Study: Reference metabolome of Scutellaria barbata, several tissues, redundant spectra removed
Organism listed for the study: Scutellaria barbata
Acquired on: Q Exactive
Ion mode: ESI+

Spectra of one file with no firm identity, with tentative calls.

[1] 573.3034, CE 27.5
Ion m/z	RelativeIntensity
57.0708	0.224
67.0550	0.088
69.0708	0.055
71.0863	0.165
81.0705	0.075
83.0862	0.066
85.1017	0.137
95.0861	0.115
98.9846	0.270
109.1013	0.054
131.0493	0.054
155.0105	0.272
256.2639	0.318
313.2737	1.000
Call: Likely the lipid LPI 16:0 (C25H49O12P, [M+H]+).
Peak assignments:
  313.2737: C19H37O3+
  155.0105: C3H8O5P+
  131.0493: C9H7O+
  109.1013: C8H13+
  98.9846: H4O4P+
  95.0861: C7H11+
  85.1017: C6H13+
  83.0862: C6H11+
  81.0705: C6H9+
  71.0863: C5H11+
  69.0708: C5H9+
  67.0550: C5H7+
  57.0708: C4H9+

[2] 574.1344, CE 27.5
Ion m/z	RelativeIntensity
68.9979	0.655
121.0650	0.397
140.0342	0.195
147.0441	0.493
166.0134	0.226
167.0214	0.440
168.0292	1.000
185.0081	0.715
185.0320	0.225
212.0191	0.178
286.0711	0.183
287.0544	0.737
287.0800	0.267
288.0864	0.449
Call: Fragments with one fitting formula: 140.0342 C6H6NO3+, 121.0650 C8H9O+.

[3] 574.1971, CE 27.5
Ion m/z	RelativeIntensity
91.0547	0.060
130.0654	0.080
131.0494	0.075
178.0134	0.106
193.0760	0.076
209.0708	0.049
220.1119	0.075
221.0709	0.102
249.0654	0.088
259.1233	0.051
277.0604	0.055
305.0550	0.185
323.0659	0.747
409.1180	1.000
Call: Ranked ion formulas (unconfirmed): C34H28N3O6+, score 0.23. Fragments with one fitting formula: 130.0654 C9H8N+, 91.0547 C7H7+.

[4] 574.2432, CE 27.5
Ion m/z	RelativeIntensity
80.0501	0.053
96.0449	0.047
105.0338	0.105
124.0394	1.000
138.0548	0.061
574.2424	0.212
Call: Tentative composition C33H36NO8+.
Peak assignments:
  574.2424: precursor
  138.0548: C7H8NO2+
  124.0394: C6H6NO2+
  105.0338: C7H5O+
  96.0449: C5H6NO+
  80.0501: C5H6N+
Ranked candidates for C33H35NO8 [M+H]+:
  CC1=CCCC2C1(C)C(OC(=O)c1cccnc1)C(O)C(C)(OC(=O)c1ccccc1)C2(C)C1CC2=C(O1)C(=O)OC2 0.46
  not listed 0.54

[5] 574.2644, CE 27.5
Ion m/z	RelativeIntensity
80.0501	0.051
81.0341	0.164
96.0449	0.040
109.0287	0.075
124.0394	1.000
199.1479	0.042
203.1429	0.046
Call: Tentative composition C30H40NO10+.
Peak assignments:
  203.1429: C14H19O+
  199.1479: C15H19+
  124.0394: C6H6NO2+
  109.0287: C6H5O2+
  96.0449: C5H6NO+
  81.0341: C5H5O+
  80.0501: C5H6N+

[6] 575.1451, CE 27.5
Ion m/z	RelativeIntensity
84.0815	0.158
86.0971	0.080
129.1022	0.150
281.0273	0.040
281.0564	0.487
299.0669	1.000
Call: Fragments with one fitting formula: 129.1022 C6H13N2O+, 86.0971 C5H12N+, 84.0815 C5H10N+. Often a marker: 84.0815 (lysine or pipecolate immonium); isomers are possible.

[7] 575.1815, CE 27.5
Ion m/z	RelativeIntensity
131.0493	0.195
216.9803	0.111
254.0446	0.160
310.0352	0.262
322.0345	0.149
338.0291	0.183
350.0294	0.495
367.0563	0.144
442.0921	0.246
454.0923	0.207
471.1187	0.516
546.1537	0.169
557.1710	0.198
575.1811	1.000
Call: Ranked ion formulas (unconfirmed): C34H27N2O7+, score 0.77. The first would be C34H26N2O7 as [M+H]+. If C34H27N2O7+: peaks explained: 557.1710 C34H25N2O6+, 546.1537 C33H24NO7+, 471.1187 C26H19N2O7+, 454.0923 C26H16NO7+, 442.0921 C25H16NO7+, 367.0563 C18H11N2O7+, 254.0446 C14H8NO4+, 131.0493 C9H7O+. Precursor loses H2O to 557.1710.

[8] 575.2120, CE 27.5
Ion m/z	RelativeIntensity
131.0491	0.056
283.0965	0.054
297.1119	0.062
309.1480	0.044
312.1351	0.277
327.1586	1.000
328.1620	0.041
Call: Tentative composition C29H35O12+.
Peak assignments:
  327.1586: C20H23O4+
  312.1351: C19H20O4+•
  309.1480: C20H21O3+
  297.1119: C18H17O4+
  283.0965: C17H15O4+
  131.0491: C9H7O+

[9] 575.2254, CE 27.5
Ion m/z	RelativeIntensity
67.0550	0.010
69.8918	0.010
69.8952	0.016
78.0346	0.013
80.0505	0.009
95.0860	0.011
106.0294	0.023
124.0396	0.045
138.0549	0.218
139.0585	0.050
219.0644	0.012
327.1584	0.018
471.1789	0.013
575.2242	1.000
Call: Fragments with one fitting formula: 138.0549 C7H8NO2+, 124.0396 C6H6NO2+, 95.0860 C7H11+.

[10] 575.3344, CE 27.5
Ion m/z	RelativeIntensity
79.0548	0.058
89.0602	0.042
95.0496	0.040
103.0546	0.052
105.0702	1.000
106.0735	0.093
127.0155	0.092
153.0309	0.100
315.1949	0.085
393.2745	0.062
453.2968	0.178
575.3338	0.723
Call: Fragments with one fitting formula: 105.0702 C8H9+, 103.0546 C8H7+, 79.0548 C6H7+.

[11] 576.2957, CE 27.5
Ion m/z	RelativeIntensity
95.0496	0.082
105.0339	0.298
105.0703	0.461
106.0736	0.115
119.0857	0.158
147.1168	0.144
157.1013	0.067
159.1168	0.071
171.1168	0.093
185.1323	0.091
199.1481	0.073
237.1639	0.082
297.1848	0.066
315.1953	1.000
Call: Likely formula C34H38O7 ([M+NH4]+, ion C34H42NO7+).
Peak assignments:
  315.1953: C20H27O3+
  297.1848: C20H25O2+
  237.1639: C18H21+
  199.1481: C15H19+
  185.1323: C14H17+
  171.1168: C13H15+
  159.1168: C12H15+
  157.1013: C12H13+
  147.1168: C11H15+
  119.0857: C9H11+
  105.0703: C8H9+
  105.0339: C7H5O+
  95.0496: C6H7O+

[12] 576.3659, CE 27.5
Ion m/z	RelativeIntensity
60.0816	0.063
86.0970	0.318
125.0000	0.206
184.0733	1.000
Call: Tentatively the lipid PC 21:1;O (C29H56NO9P, [M+H-H2O]+).
Peak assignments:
  184.0733: C5H15NO4P+
  125.0000: C2H6O4P+
  86.0970: C5H12N+
  60.0816: C3H10N+

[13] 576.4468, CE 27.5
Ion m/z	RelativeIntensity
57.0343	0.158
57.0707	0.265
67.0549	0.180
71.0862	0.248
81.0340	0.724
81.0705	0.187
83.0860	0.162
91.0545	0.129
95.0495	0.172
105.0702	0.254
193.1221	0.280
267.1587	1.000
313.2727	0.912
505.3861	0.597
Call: Tentative composition C31H62NO8+.
Peak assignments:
  267.1587: C15H23O4+
  193.1221: C12H17O2+
  105.0702: C8H9+
  95.0495: C6H7O+
  91.0545: C7H7+
  83.0860: C6H11+
  81.0705: C6H9+
  81.0340: C5H5O+
  71.0862: C5H11+
  67.0549: C5H7+
  57.0707: C4H9+
  57.0343: C3H5O+

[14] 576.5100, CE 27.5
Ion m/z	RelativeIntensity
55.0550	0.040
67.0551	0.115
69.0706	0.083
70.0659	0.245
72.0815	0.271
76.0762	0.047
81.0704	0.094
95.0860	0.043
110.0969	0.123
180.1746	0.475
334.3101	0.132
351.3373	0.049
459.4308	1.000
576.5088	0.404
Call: Ranked ion formulas (unconfirmed): C35H66N3O3+, score 0.27. Fragments with one fitting formula: 110.0969 C7H12N+, 81.0704 C6H9+.

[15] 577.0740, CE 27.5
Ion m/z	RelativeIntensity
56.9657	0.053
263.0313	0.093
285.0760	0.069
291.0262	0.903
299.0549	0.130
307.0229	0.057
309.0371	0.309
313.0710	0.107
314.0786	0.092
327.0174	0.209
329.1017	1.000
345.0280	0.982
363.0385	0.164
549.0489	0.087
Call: Ranked ion formulas (unconfirmed): C28H21N2O8S2+, score 0.15.
